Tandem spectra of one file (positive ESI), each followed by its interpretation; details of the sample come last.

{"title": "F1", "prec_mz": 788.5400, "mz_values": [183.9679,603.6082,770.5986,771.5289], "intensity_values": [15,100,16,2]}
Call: Best ion formula, uncertain: C42H79NO10P+. A better scan would help confirm this. Eluted at 1685 s.

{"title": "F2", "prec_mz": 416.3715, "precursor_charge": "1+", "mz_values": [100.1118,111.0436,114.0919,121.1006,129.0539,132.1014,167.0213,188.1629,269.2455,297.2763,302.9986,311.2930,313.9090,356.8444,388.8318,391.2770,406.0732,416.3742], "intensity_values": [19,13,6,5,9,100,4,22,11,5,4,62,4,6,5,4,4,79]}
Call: Best ion formula, uncertain: C24H50NO4+. Eluted at 1690 s.
Annotated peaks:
- 416.3742 C24H50NO4+ (precursor)
- 311.2930 C20H39O2+
- 269.2455 C17H33O2+
- 188.1629 C10H22NO2+
- 132.1014 C6H14NO2+
- 129.0539 C6H9O3+
- 121.1006 C9H13+
- 111.0436 C6H7O2+
- 100.1118 C6H14N+

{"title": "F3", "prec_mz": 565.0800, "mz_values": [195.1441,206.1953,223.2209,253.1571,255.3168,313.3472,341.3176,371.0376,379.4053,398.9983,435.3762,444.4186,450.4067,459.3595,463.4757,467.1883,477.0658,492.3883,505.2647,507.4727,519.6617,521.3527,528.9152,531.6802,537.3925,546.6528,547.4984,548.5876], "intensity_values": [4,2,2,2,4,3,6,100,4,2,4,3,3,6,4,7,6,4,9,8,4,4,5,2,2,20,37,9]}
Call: Best ion formula, uncertain: C16H27N2O16P2+. A better scan would help confirm this. Eluted at 1711 s.
Chance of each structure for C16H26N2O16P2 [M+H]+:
- dTDP-D-glucose, Cc1cn(C2CC(O)C(COP(=O)(O)OP(=O)(O)OC3OC(CO)C(O)C(O)C3O)O2)c(=O)[nH]c1=O (0.28)
- TDP-rhamnose, Cc1cn(C2OC(COP(=O)(O)OP(=O)(O)OC3OC(C)C(O)C(O)C3O)C(O)C2O)c(=O)[nH]c1=O (0.03)
- other (0.69)
Annotated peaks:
- 477.0658 C13H23N2O13P2+ (loss of C3H4O3)
- 371.0376 C10H17N2O9P2+

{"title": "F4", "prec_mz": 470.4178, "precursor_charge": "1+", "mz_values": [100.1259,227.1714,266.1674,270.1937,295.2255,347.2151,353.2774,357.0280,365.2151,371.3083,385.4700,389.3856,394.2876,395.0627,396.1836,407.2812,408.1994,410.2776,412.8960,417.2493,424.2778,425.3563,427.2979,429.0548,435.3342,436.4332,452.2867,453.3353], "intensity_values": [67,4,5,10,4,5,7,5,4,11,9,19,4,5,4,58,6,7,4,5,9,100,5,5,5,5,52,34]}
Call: Best ion formula, uncertain: C28H56NO4+. Some main peaks are unassigned, so the spectrum may be mixed. Eluted at 1713 s.

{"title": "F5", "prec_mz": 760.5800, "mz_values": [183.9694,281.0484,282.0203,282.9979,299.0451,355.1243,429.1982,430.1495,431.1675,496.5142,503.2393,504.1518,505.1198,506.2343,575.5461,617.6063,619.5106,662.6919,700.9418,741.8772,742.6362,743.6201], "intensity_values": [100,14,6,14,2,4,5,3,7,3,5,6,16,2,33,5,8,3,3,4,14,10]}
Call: Best ion formula, uncertain: C42H83NO8P+. A better scan would help confirm this. Some main peaks are unassigned, so the spectrum may be mixed. Eluted at 1714 s.

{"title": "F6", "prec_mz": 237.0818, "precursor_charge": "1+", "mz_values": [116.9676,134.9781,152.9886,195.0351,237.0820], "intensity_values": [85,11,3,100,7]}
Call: Probably not a sample metabolite as such: calcium adduct ion, CaC8H21O3S+. Eluted at 1726 s.

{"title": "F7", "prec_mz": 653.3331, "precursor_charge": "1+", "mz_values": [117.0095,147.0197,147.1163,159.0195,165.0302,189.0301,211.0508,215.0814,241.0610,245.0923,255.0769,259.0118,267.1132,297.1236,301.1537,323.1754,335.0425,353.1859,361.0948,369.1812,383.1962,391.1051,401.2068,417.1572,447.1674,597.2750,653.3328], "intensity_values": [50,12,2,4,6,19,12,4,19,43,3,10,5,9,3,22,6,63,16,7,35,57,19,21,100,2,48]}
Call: Best ion formula, uncertain: C34H55O8P2+. Eluted at 1727 s.
Annotated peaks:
- 653.3328 C34H55O8P2+ (precursor)
- 447.1674 C20H33O7P2+
- 417.1572 C19H31O6P2+
- 391.1051 C16H25O7P2+
- 383.1962 C20H32O5P+
- 369.1812 C19H30O5P+
- 361.0948 C15H23O6P2+
- 353.1859 C19H30O4P+
- 335.0425 C12H17O7P2+
- 323.1754 C18H28O3P+
- 297.1236 C15H22O4P+
- 267.1132 C14H20O3P+
- 259.0118 C6H13O7P2+
- 245.0923 C11H18O4P+
- 241.0610 C11H14O4P+
- 211.0508 C10H12O3P+
- 189.0301 C7H10O4P+
- 165.0302 C5H10O4P+
- 159.0195 C6H8O3P+
- 147.0197 C5H8O3P+

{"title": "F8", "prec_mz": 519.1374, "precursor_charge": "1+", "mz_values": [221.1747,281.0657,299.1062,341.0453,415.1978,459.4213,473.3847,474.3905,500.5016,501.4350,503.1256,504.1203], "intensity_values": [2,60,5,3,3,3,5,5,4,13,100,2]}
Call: Reads as siloxane background ion. A better scan would help confirm this. Eluted at 1748 s.

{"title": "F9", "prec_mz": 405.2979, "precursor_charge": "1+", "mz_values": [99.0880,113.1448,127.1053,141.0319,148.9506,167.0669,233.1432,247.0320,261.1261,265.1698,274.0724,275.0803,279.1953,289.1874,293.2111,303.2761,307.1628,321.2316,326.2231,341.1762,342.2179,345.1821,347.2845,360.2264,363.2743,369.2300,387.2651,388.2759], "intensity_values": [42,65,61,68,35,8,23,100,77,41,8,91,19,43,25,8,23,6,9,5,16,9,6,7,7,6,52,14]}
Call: Best ion formula, uncertain: C25H41O4+. A better scan would help confirm this. Some main peaks are unassigned, so the spectrum may be mixed. Eluted at 1752 s.

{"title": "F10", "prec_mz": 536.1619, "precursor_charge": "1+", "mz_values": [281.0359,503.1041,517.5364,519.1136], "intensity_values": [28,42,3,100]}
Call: Reads as siloxane background ion. A better scan would help confirm this. Eluted at 1755 s.

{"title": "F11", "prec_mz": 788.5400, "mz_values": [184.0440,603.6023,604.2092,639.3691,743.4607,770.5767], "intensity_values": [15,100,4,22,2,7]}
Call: Best ion formula, uncertain: C42H79NO10P+. Eluted at 1757 s.

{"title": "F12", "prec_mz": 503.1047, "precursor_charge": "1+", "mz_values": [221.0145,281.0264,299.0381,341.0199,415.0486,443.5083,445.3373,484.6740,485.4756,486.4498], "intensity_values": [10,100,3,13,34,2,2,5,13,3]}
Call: Reads as siloxane background ion. A better scan would help confirm this. Eluted at 1758 s.

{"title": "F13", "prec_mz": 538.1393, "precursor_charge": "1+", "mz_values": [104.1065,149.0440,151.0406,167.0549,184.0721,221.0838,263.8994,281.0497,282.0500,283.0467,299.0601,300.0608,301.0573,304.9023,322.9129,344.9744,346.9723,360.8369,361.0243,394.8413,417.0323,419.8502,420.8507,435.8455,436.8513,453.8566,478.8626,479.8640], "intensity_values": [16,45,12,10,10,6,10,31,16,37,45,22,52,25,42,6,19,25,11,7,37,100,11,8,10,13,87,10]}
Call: Fragments with one fitting formula: 149.0440 C5H9O5+, 104.1065 C5H14NO+. Often a marker: 104.1065 (choline); isomers are possible. No formula scored well. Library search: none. Eluted at 1762 s.

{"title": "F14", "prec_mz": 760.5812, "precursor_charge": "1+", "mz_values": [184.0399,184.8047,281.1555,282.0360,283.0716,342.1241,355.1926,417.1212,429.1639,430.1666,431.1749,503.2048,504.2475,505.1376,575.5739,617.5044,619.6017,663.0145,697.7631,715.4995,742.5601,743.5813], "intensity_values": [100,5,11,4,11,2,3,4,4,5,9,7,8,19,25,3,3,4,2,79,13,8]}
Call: Ion formula C42H83NO8P+; adduct and structure open. Eluted at 1782 s.

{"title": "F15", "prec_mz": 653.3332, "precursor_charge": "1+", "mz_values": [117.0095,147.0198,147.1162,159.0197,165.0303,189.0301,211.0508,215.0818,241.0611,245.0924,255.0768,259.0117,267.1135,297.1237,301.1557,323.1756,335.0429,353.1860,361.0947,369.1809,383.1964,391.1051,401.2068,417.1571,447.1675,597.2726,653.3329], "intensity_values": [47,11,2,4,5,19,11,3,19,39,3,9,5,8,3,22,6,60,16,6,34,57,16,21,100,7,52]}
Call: Best ion formula, uncertain: C34H55O8P2+. Eluted at 1787 s.
Annotated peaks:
- 653.3329 C34H55O8P2+ (precursor)
- 597.2726 C30H47O8P2+ (loss of C4H8)
- 447.1675 C20H33O7P2+
- 417.1571 C19H31O6P2+
- 391.1051 C16H25O7P2+
- 383.1964 C20H32O5P+
- 369.1809 C19H30O5P+
- 361.0947 C15H23O6P2+
- 353.1860 C19H30O4P+
- 335.0429 C12H17O7P2+
- 323.1756 C18H28O3P+
- 297.1237 C15H22O4P+
- 267.1135 C14H20O3P+
- 259.0117 C6H13O7P2+
- 245.0924 C11H18O4P+
- 241.0611 C11H14O4P+
- 211.0508 C10H12O3P+
- 189.0301 C7H10O4P+
- 165.0303 C5H10O4P+
- 159.0197 C6H8O3P+
- 147.0198 C5H8O3P+

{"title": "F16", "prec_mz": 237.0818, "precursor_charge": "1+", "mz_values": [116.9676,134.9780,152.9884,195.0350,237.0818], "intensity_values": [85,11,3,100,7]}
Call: Probably not a sample metabolite as such: calcium adduct ion, CaC8H21O3S+. Eluted at 1788 s.

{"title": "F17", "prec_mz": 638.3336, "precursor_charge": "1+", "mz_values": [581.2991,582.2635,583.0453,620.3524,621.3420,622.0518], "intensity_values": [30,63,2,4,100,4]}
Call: Best ion formula, uncertain: C33H54NO7P2+. Another ion of the same compound would help confirm this. Some main peaks are unassigned, so the spectrum may be mixed. Eluted at 1813 s.

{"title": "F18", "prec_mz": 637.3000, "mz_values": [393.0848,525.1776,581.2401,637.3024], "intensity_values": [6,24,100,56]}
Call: Losses from the precursor: C4H8 to 581.2401. Tentative formulas, best first: C33H49O10S+ 0.56; C27H50NaO15+ 0.43. The first would be C33H48O10S as [M+H]+. Under C33H49O10S+: peaks explained: 581.2401 C29H41O10S+, 525.1776 C25H33O10S+, 393.0848 C15H21O10S+. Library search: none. Eluted at 1841 s.

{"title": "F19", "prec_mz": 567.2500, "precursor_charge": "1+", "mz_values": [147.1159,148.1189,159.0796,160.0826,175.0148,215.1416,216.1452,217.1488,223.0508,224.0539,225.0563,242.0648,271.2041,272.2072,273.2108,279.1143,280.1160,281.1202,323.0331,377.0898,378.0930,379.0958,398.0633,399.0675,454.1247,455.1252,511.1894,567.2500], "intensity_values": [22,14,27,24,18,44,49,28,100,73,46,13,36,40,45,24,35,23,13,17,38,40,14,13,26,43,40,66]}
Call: Losses from the precursor: C4H8 to 511.1894. Fragments with one fitting formula: 147.1159 C11H15+. No formula scored well. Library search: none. Eluted at 1842 s.

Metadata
Organism: Mus musculus
Acquired on: LTQ Orbitrap Velos
Sample: material: lung; method: lipidomics LC-MS/MS positive mode, LTQ Orbitrap Velos; time: 4 days
Title: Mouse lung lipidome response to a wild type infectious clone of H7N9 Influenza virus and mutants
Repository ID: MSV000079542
